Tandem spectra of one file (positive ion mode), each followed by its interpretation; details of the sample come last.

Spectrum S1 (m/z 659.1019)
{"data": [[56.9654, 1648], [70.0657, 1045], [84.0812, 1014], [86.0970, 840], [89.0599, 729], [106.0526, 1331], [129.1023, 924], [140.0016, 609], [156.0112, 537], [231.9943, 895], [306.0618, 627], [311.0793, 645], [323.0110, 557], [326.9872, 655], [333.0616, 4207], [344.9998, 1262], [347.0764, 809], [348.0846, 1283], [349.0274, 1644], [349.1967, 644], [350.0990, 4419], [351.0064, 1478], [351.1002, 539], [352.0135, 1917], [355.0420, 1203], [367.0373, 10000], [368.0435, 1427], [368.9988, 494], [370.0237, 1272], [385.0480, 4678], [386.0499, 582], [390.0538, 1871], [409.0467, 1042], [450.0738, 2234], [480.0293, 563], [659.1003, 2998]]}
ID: Small ions: 129.1023 C6H13N2O+, 89.0599 C4H9O2+, 86.0970 C5H12N+, 84.0812 C5H10N+, 70.0657 C4H8N+. Formula: undetermined. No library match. RT 0.5 min.

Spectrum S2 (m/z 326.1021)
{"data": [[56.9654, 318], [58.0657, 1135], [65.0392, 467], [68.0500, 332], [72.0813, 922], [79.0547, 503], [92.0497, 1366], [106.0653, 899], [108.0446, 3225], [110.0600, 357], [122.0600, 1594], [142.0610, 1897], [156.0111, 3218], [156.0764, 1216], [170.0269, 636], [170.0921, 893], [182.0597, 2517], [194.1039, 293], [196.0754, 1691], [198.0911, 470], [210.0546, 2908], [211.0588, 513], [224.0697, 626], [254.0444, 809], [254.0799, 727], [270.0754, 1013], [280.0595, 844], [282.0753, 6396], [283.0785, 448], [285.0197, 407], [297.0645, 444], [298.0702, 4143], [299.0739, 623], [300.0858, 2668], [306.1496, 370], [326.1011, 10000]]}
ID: Precursor loses C2H4 to 298.0702, C2H6O to 280.0595. Ion formula probably C18H16NO5+. RT 0.5 min.

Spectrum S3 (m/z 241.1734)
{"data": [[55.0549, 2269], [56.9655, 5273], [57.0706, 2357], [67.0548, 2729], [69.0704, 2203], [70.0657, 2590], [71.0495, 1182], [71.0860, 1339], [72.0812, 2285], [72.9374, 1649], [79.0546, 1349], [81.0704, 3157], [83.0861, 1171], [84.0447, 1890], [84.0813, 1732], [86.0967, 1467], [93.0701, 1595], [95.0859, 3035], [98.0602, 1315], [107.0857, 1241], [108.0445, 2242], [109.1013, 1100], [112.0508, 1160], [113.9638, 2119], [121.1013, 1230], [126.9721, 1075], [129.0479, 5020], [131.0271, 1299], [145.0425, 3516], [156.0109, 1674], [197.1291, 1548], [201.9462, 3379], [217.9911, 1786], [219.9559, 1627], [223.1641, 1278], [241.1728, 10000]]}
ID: Precursor loses H2O to 223.1641. Small ions: 95.0859 C7H11+, 81.0704 C6H9+, 72.0812 C4H10N+, 70.0657 C4H8N+, 69.0704 C5H9+, 67.0548 C5H7+, 57.0706 C4H9+, 55.0549 C4H7+. Often a marker: 70.0657 (proline immonium); isomers are possible. Formula: undetermined. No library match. RT 0.5 min.

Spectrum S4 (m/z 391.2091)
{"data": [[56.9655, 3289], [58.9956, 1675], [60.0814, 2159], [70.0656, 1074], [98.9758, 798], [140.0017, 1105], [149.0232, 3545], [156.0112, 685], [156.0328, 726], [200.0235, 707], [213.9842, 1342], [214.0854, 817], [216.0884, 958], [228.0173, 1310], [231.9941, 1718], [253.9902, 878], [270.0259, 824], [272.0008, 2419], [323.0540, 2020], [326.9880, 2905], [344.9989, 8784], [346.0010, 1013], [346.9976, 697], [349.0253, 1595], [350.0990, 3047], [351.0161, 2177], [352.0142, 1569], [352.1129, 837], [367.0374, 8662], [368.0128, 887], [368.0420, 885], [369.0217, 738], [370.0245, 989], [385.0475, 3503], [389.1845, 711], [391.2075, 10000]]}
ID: Small ions: 70.0656 C4H8N+, 60.0814 C3H10N+. Formula: undetermined. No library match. RT 0.5 min.

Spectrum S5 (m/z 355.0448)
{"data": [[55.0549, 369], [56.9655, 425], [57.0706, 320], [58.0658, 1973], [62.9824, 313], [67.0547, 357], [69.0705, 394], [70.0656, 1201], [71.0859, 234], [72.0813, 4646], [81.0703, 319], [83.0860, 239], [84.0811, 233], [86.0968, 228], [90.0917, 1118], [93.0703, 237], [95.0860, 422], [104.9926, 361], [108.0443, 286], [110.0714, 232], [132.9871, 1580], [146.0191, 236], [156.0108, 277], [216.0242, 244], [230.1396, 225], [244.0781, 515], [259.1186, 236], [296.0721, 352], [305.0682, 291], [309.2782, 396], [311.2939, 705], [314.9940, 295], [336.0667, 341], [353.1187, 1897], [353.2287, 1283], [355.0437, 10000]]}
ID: Small ions: 95.0860 C7H11+, 90.0917 C4H12NO+, 72.0813 C4H10N+, 70.0656 C4H8N+, 69.0705 C5H9+, 67.0547 C5H7+, 58.0658 C3H8N+, 55.0549 C4H7+. Often a marker: 70.0656 (proline immonium); isomers are possible. Formula: undetermined. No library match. RT 0.5 min.

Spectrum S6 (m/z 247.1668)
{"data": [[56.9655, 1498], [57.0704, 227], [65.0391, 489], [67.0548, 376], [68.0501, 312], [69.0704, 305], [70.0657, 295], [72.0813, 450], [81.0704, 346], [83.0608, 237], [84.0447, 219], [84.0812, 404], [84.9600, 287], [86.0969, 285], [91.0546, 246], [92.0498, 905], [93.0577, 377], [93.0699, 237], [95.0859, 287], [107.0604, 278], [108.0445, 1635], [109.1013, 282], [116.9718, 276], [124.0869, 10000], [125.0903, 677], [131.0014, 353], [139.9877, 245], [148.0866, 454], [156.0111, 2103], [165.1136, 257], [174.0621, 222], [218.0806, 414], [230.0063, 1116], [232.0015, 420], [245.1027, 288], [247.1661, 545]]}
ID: Main product ions: 124.0869 C6H10N3+, 92.0498 C6H6N+. Ion formula probably C12H19N6+. RT 0.5 min.

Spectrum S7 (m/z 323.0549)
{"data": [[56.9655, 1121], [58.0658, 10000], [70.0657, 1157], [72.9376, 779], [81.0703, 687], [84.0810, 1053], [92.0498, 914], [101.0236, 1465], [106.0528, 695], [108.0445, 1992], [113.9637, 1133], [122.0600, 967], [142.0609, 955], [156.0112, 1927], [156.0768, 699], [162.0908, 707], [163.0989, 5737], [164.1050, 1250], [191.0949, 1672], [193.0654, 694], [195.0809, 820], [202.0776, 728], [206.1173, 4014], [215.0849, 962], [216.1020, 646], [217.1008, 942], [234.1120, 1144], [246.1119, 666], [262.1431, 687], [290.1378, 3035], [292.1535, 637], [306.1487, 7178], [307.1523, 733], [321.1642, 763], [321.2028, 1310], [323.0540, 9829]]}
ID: Small ions: 142.0609 C5H8N3O2+, 108.0445 C6H6NO+, 101.0236 C4H5O3+, 92.0498 C6H6N+, 84.0810 C5H10N+, 81.0703 C6H9+, 70.0657 C4H8N+, 58.0658 C3H8N+. Formula: undetermined. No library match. RT 0.6 min.

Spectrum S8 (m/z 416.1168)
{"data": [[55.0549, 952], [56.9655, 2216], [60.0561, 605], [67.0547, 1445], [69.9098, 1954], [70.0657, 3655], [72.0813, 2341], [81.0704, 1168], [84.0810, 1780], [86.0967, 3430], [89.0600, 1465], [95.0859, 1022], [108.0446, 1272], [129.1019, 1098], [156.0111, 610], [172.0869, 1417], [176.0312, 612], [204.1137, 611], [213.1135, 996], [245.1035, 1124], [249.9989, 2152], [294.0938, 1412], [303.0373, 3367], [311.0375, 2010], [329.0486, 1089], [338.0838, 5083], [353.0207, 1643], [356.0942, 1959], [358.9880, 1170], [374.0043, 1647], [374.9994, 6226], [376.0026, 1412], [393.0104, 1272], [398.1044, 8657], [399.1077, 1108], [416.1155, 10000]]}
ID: Ion formula probably C15H23NNaO11+. Another ion of the same compound would help confirm this. RT 0.6 min.

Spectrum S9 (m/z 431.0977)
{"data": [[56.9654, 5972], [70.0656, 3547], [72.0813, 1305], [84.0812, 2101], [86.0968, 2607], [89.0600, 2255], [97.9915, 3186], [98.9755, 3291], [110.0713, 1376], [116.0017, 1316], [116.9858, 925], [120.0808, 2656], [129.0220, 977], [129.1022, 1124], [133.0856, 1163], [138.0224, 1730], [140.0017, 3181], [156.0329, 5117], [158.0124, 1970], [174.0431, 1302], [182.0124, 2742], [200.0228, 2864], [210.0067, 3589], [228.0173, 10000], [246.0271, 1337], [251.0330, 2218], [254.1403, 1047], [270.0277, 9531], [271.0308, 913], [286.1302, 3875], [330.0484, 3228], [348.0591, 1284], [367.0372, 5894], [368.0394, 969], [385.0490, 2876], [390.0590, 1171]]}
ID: Reads as calcium adduct ion (CaC15H23N2O10+). RT 0.6 min.

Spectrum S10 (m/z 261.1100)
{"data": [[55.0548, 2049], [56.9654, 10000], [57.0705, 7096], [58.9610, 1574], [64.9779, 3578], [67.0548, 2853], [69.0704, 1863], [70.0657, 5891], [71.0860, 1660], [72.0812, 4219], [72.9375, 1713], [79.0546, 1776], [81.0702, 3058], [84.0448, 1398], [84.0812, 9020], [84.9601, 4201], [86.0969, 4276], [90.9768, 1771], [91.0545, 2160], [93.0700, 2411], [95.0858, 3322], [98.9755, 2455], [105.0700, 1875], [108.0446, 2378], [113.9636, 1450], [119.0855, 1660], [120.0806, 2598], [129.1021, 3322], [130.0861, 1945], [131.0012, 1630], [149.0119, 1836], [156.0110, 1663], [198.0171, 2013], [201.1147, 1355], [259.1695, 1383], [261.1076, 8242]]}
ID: Small ions: 95.0858 C7H11+, 86.0969 C5H12N+, 84.0812 C5H10N+, 81.0702 C6H9+, 72.0812 C4H10N+, 70.0657 C4H8N+, 67.0548 C5H7+, 57.0705 C4H9+. Often a marker: 86.0969 (leucine or isoleucine immonium), 84.0812 (lysine or pipecolate immonium), 70.0657 (proline immonium); isomers are possible. Formula: undetermined. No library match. RT 0.6 min.

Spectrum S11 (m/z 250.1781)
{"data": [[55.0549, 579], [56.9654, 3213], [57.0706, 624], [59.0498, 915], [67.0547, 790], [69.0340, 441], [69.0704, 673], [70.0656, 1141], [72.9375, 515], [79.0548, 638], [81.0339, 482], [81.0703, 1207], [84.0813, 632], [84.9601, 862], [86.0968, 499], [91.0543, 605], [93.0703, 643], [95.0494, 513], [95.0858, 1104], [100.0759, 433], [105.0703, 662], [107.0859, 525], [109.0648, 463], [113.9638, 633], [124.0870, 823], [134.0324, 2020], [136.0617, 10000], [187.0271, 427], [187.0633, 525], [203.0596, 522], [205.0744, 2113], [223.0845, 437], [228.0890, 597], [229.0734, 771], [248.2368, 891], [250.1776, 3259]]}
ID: Small ions: 95.0858 C7H11+, 84.0813 C5H10N+, 81.0703 C6H9+, 70.0656 C4H8N+, 69.0704 C5H9+, 67.0547 C5H7+, 59.0498 C3H7O+, 57.0706 C4H9+. Formula: undetermined. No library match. RT 0.6 min.

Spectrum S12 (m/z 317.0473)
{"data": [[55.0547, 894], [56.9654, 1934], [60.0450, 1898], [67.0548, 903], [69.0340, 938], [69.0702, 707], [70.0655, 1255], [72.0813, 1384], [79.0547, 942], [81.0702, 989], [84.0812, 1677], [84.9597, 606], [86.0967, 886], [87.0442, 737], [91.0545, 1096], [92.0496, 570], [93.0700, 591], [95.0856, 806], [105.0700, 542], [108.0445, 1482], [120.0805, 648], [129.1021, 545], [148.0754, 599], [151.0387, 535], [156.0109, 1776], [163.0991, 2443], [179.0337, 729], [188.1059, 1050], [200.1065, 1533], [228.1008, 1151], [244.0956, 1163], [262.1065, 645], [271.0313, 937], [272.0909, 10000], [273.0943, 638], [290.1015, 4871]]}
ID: Small ions: 108.0445 C6H6NO+, 91.0545 C7H7+, 84.0812 C5H10N+, 81.0702 C6H9+, 79.0547 C6H7+, 72.0813 C4H10N+, 70.0655 C4H8N+, 60.0450 C2H6NO+. Often a marker: 84.0812 (lysine or pipecolate immonium); isomers are possible. Formula: undetermined. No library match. RT 0.6 min.

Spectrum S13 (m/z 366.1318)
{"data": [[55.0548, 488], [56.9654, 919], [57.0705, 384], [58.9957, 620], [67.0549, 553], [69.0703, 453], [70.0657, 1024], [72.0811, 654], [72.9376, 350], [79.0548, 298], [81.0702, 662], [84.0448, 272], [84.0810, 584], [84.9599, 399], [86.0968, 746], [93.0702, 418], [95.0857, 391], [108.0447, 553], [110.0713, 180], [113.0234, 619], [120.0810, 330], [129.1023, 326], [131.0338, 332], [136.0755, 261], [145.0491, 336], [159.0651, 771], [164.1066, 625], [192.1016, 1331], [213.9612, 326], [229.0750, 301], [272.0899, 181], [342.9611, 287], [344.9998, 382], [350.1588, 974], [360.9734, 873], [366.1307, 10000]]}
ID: Ion formula probably C19H21NNaO5+. RT 0.6 min.
Structure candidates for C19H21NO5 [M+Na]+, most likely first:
- CC12CCC(C(=O)Nc3ccc4c(c3)OCCO4)(C(=O)C1=O)C2(C)C (14%)
- other (86%)

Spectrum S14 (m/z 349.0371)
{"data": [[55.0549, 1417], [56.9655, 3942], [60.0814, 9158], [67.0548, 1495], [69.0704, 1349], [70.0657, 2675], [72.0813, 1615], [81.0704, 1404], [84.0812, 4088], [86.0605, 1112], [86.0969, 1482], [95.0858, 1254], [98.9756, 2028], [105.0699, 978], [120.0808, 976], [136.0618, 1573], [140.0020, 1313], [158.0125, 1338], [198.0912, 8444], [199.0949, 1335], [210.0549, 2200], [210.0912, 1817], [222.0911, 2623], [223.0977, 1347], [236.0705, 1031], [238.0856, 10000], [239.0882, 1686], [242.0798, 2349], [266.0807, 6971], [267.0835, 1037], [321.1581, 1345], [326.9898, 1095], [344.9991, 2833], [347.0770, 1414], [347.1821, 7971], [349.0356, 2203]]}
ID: Small ions: 86.0969 C5H12N+, 84.0812 C5H10N+, 81.0704 C6H9+, 72.0813 C4H10N+, 70.0657 C4H8N+, 67.0548 C5H7+, 60.0814 C3H10N+, 55.0549 C4H7+. Often a marker: 84.0812 (lysine or pipecolate immonium), 70.0657 (proline immonium); isomers are possible. Formula: undetermined. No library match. RT 0.6 min.

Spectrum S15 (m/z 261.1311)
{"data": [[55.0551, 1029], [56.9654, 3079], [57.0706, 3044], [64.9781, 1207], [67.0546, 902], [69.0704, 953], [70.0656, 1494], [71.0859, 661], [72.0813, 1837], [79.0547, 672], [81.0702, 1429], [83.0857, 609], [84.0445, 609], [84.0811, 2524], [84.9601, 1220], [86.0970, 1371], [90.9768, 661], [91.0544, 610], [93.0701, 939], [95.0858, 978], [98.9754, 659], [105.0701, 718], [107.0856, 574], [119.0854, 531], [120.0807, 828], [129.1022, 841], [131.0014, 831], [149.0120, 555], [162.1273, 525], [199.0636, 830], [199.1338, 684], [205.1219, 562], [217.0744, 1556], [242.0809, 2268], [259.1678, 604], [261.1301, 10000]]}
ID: Small ions: 95.0858 C7H11+, 86.0970 C5H12N+, 84.0811 C5H10N+, 81.0702 C6H9+, 72.0813 C4H10N+, 70.0656 C4H8N+, 57.0706 C4H9+, 55.0551 C4H7+. Often a marker: 86.0970 (leucine or isoleucine immonium), 84.0811 (lysine or pipecolate immonium), 70.0656 (proline immonium); isomers are possible. Formula: undetermined. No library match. RT 0.6 min.

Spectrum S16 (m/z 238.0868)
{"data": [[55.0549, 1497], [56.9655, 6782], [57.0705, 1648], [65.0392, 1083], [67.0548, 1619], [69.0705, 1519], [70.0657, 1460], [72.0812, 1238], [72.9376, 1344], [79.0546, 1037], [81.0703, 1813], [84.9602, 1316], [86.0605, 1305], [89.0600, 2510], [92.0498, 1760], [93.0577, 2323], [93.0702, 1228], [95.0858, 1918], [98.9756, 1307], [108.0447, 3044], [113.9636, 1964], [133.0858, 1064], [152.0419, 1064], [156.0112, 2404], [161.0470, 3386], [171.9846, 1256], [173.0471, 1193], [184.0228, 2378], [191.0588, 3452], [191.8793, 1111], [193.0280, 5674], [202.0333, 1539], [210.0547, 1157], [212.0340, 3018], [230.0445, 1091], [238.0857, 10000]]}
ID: Precursor loses C2H4 to 210.0547, C2H7N to 193.0280. Small ions: 92.0498 C6H6N+, 89.0600 C4H9O2+, 81.0703 C6H9+, 70.0657 C4H8N+, 69.0705 C5H9+, 67.0548 C5H7+, 57.0705 C4H9+, 55.0549 C4H7+. Often a marker: 89.0600 (polyethylene glycol unit), 70.0657 (proline immonium); isomers are possible. Formula: undetermined. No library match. RT 0.6 min.

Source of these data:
Mass spectrometer: Q Exactive Plus
Sample metadata: run type: standard; method: C8 reverse phase, positive mode ddMS2, Q Exactive Plus
Data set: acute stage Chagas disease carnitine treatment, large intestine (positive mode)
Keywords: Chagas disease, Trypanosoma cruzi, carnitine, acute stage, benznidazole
